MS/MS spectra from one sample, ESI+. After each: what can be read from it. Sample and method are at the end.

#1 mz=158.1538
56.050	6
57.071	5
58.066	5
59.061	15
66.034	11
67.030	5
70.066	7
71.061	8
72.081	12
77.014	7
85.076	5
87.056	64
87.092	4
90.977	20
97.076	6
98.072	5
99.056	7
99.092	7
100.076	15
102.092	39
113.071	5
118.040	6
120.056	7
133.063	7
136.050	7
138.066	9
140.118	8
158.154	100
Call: C9H20NO+; most likely C9H19NO as [M+H]+. No structure assigned. Retention time: 7.4 min.

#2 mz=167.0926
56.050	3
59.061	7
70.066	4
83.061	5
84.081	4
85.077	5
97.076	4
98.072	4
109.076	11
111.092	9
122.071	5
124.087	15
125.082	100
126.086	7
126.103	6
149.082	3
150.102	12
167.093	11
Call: C7H11N4O+; most likely C7H10N4O as [M+H]+. No structure assigned. Retention time: 7.5 min.
Possible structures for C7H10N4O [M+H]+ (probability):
  CC(=O)Nc1nc(C)nc(C)n1 (in silico) (9%)
  CC(=O)Nc1nnc(C)c(C)n1 (in silico) (5%)
  N-(4-amino-2-methylpyrimidin-5-yl)acetamide, CC(=O)Nc1cnc(C)nc1N (4%)
  something else (82%)
Annotated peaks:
  167.093: C7H11N4O+ precursor
  125.082: C5H9N4+
  124.087: C6H10N3+
  122.071: C6H8N3+
  111.092: C6H11N2+
  109.076: C6H9N2+
  97.076: C5H9N2+
  85.077: C4H9N2+
  84.081: C5H10N+
  83.061: C4H7N2+
  59.061: C2H7N2+

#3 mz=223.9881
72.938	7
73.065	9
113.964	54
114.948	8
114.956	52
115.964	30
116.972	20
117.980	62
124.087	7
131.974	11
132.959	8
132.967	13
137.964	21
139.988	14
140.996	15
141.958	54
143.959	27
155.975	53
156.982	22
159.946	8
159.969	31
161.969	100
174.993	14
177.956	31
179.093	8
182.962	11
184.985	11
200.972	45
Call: Reads as inorganic or metal-containing ion. Retention time: 7.4 min.

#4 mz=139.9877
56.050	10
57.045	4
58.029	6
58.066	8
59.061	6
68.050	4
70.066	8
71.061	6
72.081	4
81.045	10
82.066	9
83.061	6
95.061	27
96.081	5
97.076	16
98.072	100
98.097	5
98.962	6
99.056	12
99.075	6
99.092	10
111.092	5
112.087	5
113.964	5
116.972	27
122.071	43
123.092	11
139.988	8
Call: Reads as inorganic or metal-containing ion. A better scan would help confirm this. Retention time: 7.5 min.

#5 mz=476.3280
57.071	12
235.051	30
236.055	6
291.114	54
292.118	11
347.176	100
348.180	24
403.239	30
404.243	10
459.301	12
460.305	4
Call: [M+NH4]+ of C28H43O3P; best candidate, uncertain: bis(2,4-ditert-butylphenyl) hydrogen phosphite, CC(C)(C)c1ccc(OP(O)Oc2ccc(C(C)(C)C)cc2C(C)(C)C)c(C(C)(C)C)c1. Likely class: Benzene and substituted derivatives. Retention time: 7.5 min.
Possible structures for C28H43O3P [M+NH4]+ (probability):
  bis(2,4-ditert-butylphenyl) hydrogen phosphite, CC(C)(C)c1ccc(OP(O)Oc2ccc(C(C)(C)C)cc2C(C)(C)C)c(C(C)(C)C)c1 (59%)
  something else (41%)
Annotated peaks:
  459.301: C28H44O3P+
  403.239: C24H36O3P+
  347.176: C20H28O3P+
  291.114: C16H20O3P+
  235.051: C12H12O3P+
  57.071: C4H9+

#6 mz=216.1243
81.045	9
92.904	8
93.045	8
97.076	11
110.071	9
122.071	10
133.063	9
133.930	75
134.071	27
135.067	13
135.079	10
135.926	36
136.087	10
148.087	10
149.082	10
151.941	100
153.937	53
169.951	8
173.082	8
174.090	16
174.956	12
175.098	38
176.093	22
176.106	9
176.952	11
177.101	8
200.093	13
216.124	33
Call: Best ion formula, uncertain: C11H14N5+. The call may need more than this one scan. Much of the strong signal is not assigned to this ion. Retention time: 7.5 min.

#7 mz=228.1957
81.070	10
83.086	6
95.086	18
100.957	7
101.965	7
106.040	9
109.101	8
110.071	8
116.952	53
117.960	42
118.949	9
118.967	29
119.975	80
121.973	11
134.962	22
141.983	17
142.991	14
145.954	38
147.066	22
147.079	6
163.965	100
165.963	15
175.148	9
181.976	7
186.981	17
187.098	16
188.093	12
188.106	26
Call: Best ion formula, uncertain: C13H26NO2+. Much of the strong signal is not assigned to this ion. Retention time: 7.4 min.

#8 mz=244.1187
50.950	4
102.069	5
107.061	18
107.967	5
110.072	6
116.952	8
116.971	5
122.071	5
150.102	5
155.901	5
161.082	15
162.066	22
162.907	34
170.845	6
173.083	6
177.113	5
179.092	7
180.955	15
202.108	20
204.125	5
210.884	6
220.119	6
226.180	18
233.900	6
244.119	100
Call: Mass differences fit C2H2O to 202.108. Fragments with one fitting formula: 150.102 C8H12N3+, 122.071 C6H8N3+, 107.061 C6H7N2+. Retention time: 7.4 min.

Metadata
Organism or sample type: Homo sapiens
Mass spectrometer: Q Exactive
Sample metadata: material: blood plasma
Project: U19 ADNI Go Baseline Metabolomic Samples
Keywords: plasma
